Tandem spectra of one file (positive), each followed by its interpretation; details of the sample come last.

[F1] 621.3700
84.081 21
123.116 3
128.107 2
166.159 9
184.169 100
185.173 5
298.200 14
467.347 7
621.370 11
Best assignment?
By mass alone: 166.159 C11H20N+, 84.081 C5H10N+. No formula scored well. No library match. tR 168 s.

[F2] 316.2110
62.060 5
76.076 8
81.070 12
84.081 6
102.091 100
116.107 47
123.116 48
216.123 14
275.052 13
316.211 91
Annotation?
[M+H]+ of C16H29NO5; a weak lead is COC(=O)CCC(=O)OCCN1C(C)(C)CC(O)CC1(C)C or something close to it. Estimated probability 0.52. tR 149 s.
Possible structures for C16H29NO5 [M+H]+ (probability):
  COC(=O)CCC(=O)OCCN1C(C)(C)CC(O)CC1(C)C (0.20)
  C=C(CC(=O)OC)OOCCN1C(C)(C)CC(O)CC1(C)C (0.06)
  COC(=O)CCC(=O)OCCN1C(C)(C)CCC(O)C1(C)C (0.05)
  COC(=O)CCC(=O)OC1CC(C)(C)N(CCO)C(C)(C)C1 (in silico) (0.03)
  none of these (0.66)
Peaks:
  62.060 = C2H8NO+
  76.076 = C3H10NO+
  81.070 = C6H9+
  84.081 = C5H10N+
  102.091 = C5H12NO+
  116.107 = C6H14NO+
  123.116 = C9H15+
  216.123 = C10H18NO4+
  316.211 = C16H30NO5+ (precursor)

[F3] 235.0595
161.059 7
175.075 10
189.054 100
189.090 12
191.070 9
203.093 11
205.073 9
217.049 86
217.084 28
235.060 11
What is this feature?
Ion C12H11O5+, likely [M+H]+ of C12H10O5; structure open. Estimated probability 0.90. tR 156 s.
Possible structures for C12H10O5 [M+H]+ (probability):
  Cc1cc(=O)c2c(CC(=O)O)cc(O)cc2o1 (0.12)
  Anhydrobrazilic Acid, COc1ccc2c(=O)c(CC(=O)O)coc2c1 (0.08)
  6-acetyl-5,7-dihydroxy-2-methylchromen-4-one, CC(=O)c1c(O)cc2oc(C)cc(=O)c2c1O (0.04)
  none of these (0.76)
Peaks:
  161.059 = C10H9O2+ loss of C2H2O3
  189.054 = C11H9O3+ loss of CH2O2
  191.070 = C11H11O3+ loss of CO2
  217.049 = C12H9O4+ loss of H2O
  235.060 = C12H11O5+ (precursor)

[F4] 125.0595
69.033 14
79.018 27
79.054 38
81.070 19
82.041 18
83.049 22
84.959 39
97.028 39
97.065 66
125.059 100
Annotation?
Ion C7H9O2+, likely [M+H]+ of C7H8O2; structure open. Estimated probability 0.76. tR 150 s.
Possible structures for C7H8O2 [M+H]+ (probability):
  Gastrodigenin, OCc1ccc(O)cc1 (0.06)
  Methylhydroquinone, Cc1cc(O)ccc1O (0.04)
  3-hydroxybenzyl alcohol, OCc1cccc(O)c1 (0.04)
  none of these (0.86)
Peaks:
  69.033 = C4H5O+ loss of C3H4O
  79.018 = C5H3O+ loss of C2H6O
  79.054 = C6H7+ loss of CH2O2
  81.070 = C6H9+ loss of CO2
  83.049 = C5H7O+ loss of C2H2O
  97.028 = C5H5O2+ loss of C2H4
  97.065 = C6H9O+ loss of CO
  125.059 = C7H9O2+ (precursor)

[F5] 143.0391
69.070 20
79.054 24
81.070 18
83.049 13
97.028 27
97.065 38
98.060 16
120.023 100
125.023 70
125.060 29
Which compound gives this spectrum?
By mass alone: 98.060 C5H8NO+, 97.065 C6H9O+, 83.049 C5H7O+, 81.070 C6H9+, 79.054 C6H7+, 69.070 C5H9+. No formula scored well. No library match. tR 151 s.

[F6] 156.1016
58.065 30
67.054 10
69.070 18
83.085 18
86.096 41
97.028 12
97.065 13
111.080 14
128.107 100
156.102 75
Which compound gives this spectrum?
[M+H]+ of C8H13NO2; a weak lead is Bemegride, CCC1(C)CC(=O)NC(=O)C1 or something close to it. Estimated probability 0.57. tR 154 s.
Possible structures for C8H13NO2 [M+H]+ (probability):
  Bemegride, CCC1(C)CC(=O)NC(=O)C1 (0.36)
  3,3-diethylpyrrolidine-2,5-dione, CCC1(CC)CC(=O)NC1=O (0.05)
  none of these (0.59)
Peaks:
  58.065 = C3H8N+ loss of C5H6O2
  67.054 = C5H7+ loss of C3H7NO2
  69.070 = C5H9+ loss of C3H5NO2
  83.085 = C6H11+ loss of C2H3NO2
  86.096 = C5H12N+ loss of C3H2O2
  97.028 = C5H5O2+ loss of C3H9N
  97.065 = C6H9O+ loss of C2H5NO
  111.080 = C7H11O+ loss of CH3NO
  128.107 = C7H14NO+ loss of CO
  156.102 = C8H14NO2+ (precursor)

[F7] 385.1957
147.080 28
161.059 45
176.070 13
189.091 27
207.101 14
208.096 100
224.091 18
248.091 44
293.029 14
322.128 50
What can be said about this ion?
Reads as calcium adduct ion (CaC12H33N4O7+). Estimated probability 0.60. tR 156 s.

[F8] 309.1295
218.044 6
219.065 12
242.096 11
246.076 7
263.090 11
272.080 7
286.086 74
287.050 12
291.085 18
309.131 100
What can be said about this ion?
Ion formula probably C14H22NaO6+. The call may need more than this one scan. tR 160 s.

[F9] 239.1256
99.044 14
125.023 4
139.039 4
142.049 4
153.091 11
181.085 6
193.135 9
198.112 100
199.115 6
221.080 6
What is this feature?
By mass alone: 153.091 C9H13O2+, 99.044 C5H7O2+. No formula scored well. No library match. tR 165 s.

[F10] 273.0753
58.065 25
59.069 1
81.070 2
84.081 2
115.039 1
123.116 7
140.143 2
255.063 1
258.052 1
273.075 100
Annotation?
Ion formula probably C15H13O5+. tR 149 s.

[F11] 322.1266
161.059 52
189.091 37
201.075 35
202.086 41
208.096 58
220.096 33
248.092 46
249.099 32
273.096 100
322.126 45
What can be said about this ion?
Ion formula probably C16H20NO6+. This scan alone may not settle the call. Estimated probability 0.83. tR 151 s.
Peaks:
  161.059 = C10H9O2+
  189.091 = C12H13O2+
  201.075 = C9H13O5+
  202.086 = C12H12NO2+
  208.096 = C11H14NO3+
  220.096 = C12H14NO3+
  248.092 = C13H14NO4+ loss of C3H6O2
  249.099 = C13H15NO4+•
  322.126 = C16H20NO6+ (precursor)

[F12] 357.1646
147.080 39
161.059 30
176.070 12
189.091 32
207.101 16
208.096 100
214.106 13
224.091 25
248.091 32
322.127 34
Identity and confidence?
Reads as calcium adduct ion (CaC10H29N4O7+). Estimated probability 0.52. tR 157 s.

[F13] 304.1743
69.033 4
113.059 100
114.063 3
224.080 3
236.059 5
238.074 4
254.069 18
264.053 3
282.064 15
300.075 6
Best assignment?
Tentatively C=C(C)C(=O)OCCOCCOCCOC(=O)C(=C)C (C14H22O6, [M+NH4]+). Likely class: Carboxylic acids and derivatives. Estimated probability 0.64. tR 167 s.
Possible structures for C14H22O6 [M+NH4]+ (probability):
  C=C(C)C(=O)OCCOCCOCCOC(=O)C(=C)C (0.64)
  none of these (0.36)
Peaks:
  69.033 = C4H5O+
  113.059 = C6H9O2+

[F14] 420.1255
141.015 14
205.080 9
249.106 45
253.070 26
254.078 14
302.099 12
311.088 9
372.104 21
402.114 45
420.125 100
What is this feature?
Ion C18H23NNaO9+, likely [M+Na]+ of C18H23NO9; structure open. Another ion of the same compound would help confirm this. Estimated probability 0.90. tR 155 s.
Peaks:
  141.015 = C4H6NaO4+
  253.070 = C12H13O6+
  254.078 = C13H13NNaO3+
  302.099 = C14H17NNaO5+
  311.088 = C16H16NaO5+
  372.104 = C17H19NNaO7+ loss of CH4O2
  402.114 = C18H21NNaO8+ loss of H2O
  420.125 = C18H23NNaO9+ (precursor)

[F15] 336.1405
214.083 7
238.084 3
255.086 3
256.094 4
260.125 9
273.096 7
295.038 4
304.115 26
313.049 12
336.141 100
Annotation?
Ion formula probably C15H23NNaO6+. Estimated probability 0.85. tR 158 s.
Peaks:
  214.083 = C11H13NNaO2+
  255.086 = C12H15O6+ loss of C3H8NNa
  260.125 = C13H19NNaO3+ loss of C2H4O3
  304.115 = C14H19NNaO5+ loss of CH4O
  336.141 = C15H23NNaO6+ (precursor)

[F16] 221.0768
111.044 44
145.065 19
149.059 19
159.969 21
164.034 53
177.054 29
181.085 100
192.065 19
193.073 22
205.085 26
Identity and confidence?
Ion formula probably C10H14NaO4+. This scan alone may not settle the call. tR 167 s.

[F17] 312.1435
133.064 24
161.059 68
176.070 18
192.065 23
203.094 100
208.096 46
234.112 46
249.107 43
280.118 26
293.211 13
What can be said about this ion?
[M+H]+ of C15H21NO6; a weak lead is Spirostaphylotrichin X, CCC=C1C=CC(=O)C(O)C12C(=O)N(OC)C(C)(OC)C2O or something close to it. Estimated probability 0.50. tR 166 s.
Possible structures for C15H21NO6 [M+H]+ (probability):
  Spirostaphylotrichin X, CCC=C1C=CC(=O)C(O)C12C(=O)N(OC)C(C)(OC)C2O (0.35)
  none of these (0.65)
Peaks:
  133.064 = C9H9O+
  161.059 = C10H9O2+
  176.070 = C10H10NO2+
  192.065 = C10H10NO3+
  203.094 = C12H13NO2+•
  208.096 = C11H14NO3+
  234.112 = C13H16NO3+ loss of C2H6O3
  280.118 = C14H18NO5+ loss of CH4O

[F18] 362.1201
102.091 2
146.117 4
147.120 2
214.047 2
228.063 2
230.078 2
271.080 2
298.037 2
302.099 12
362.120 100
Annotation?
Ion formula probably C16H21NNaO7+. Estimated probability 0.61. tR 163 s.
Peaks:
  102.091 = C5H12NO+
  146.117 = C7H16NO2+
  214.047 = C10H9NNaO3+
  228.063 = C11H11NNaO3+
  230.078 = C11H13NNaO3+
  271.080 = C12H15O7+ loss of C4H6NNa
  302.099 = C14H17NNaO5+ loss of C2H4O2
  362.120 = C16H21NNaO7+ (precursor)

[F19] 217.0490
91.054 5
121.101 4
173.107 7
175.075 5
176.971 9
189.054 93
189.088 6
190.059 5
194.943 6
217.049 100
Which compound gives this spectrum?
Ion formula probably C12H9O4+. Estimated probability 0.63. tR 149 s.
Peaks:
  189.054 = C11H9O3+ loss of CO
  217.049 = C12H9O4+ (precursor)

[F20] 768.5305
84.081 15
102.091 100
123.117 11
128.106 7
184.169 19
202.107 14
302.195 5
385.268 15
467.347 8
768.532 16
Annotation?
By mass alone: 128.106 C7H14NO+, 123.117 C9H15+, 102.091 C5H12NO+, 84.081 C5H10N+. No formula scored well. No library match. tR 166 s.

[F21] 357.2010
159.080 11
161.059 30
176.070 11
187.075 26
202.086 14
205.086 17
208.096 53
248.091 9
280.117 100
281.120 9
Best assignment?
Ion formula probably C17H29N2O6+. Estimated probability 0.58. tR 166 s.
Peaks:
  159.080 = C11H11O+
  161.059 = C10H9O2+
  176.070 = C10H10NO2+
  187.075 = C12H11O2+
  208.096 = C11H14NO3+
  280.117 = C14H18NO5+ loss of C3H11NO

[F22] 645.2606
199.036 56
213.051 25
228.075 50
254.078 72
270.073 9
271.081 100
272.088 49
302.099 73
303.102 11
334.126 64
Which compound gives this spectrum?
Tentatively Spirostaphylotrichin X, CCC=C1C=CC(=O)C(O)C12C(=O)N(OC)C(C)(OC)C2O (C15H21NO6, [2M+Na]+). Another ion of the same compound would help confirm this. Estimated probability 0.66. tR 169 s.
Peaks:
  199.036 = C10H8NaO3+
  213.051 = C11H10NaO3+
  228.075 = C12H13NaO3+•
  254.078 = C13H13NNaO3+
  270.073 = C13H13NNaO4+
  271.081 = C12H15O7+
  272.088 = C13H15NNaO4+
  302.099 = C14H17NNaO5+
  334.126 = C15H21NNaO6+

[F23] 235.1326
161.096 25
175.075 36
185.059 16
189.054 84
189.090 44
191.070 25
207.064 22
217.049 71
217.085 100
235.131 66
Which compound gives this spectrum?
Composition C14H19O3+; not identified further. tR 162 s.

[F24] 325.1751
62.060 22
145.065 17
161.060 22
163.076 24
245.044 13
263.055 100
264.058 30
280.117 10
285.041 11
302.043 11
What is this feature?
Ion formula probably C16H25N2O5+. This scan alone may not settle the call. Some main peaks are unassigned, so the spectrum may be mixed. tR 161 s.

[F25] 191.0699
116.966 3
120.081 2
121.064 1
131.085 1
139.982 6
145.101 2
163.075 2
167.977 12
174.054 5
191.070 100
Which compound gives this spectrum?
Losses from the precursor: CO to 163.075. By mass alone: 131.085 C10H11+, 121.064 C8H9O+. No formula scored well. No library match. tR 170 s.

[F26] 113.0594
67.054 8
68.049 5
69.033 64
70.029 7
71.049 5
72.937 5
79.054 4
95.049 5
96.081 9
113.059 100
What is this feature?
Tentatively (Hydroxyethyl)methacrylate, C=C(C)C(=O)OCCO (C6H10O3, [M+H-H2O]+). Estimated probability 0.66. tR 150 s.
Possible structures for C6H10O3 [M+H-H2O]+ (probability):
  (Hydroxyethyl)methacrylate, C=C(C)C(=O)OCCO (0.66)
  none of these (0.34)
Peaks:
  67.054 = C5H7+ loss of CH2O2
  69.033 = C4H5O+ loss of C2H4O
  71.049 = C4H7O+ loss of C2H2O
  95.049 = C6H7O+ loss of H2O
  113.059 = C6H9O2+ (precursor)

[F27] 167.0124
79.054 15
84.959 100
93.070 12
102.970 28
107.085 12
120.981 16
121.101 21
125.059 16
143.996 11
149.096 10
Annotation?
Reads as calcium adduct ion (CaC5H7N2O2+). This scan alone may not settle the call. Estimated probability 0.87. tR 168 s.

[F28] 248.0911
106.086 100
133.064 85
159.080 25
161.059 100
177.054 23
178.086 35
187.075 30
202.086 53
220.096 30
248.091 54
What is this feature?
Composition C13H14NO4+; not identified further. Estimated probability 0.98. tR 157 s.
Peaks:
  133.064 = C9H9O+
  159.080 = C11H11O+ loss of C2H3NO3
  161.059 = C10H9O2+ loss of C3H5NO2
  177.054 = C10H9O3+ loss of C3H5NO
  178.086 = C10H12NO2+ loss of C3H2O2
  187.075 = C12H11O2+ loss of CH3NO2
  202.086 = C12H12NO2+ loss of CH2O2
  220.096 = C12H14NO3+ loss of CO
  248.091 = C13H14NO4+ (precursor)

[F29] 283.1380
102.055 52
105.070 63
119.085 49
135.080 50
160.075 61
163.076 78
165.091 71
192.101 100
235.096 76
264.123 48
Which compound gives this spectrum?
By mass alone: 102.055 C4H8NO2+. No formula scored well. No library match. tR 154 s.

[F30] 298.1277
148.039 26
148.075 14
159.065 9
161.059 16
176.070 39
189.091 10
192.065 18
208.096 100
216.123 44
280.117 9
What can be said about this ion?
Tentatively Triticone E, CCC=C1C=CC(=O)C(O)C12C(=O)N(OC)C(C)(O)C2O (C14H19NO6, [M+H]+). Estimated probability 0.52. tR 164 s.
Possible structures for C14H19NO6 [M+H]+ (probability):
  Triticone E, CCC=C1C=CC(=O)C(O)C12C(=O)N(OC)C(C)(O)C2O (0.52)
  none of these (0.48)
Peaks:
  148.039 = C8H6NO2+
  148.075 = C9H10NO+
  159.065 = C7H11O4+
  161.059 = C10H9O2+
  176.070 = C10H10NO2+
  189.091 = C12H13O2+
  192.065 = C10H10NO3+
  208.096 = C11H14NO3+ loss of C3H6O3
  216.123 = C10H18NO4+ loss of C4H2O2
  280.117 = C14H18NO5+ loss of H2O

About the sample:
Sample origin: Alternaria
MS platform: Q Exactive
Material: fungal culture extract
Time: 3 weeks
Method: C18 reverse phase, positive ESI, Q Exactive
Extract: ethyl acetate
Project: Chemical and Genetic Fungal Diversity
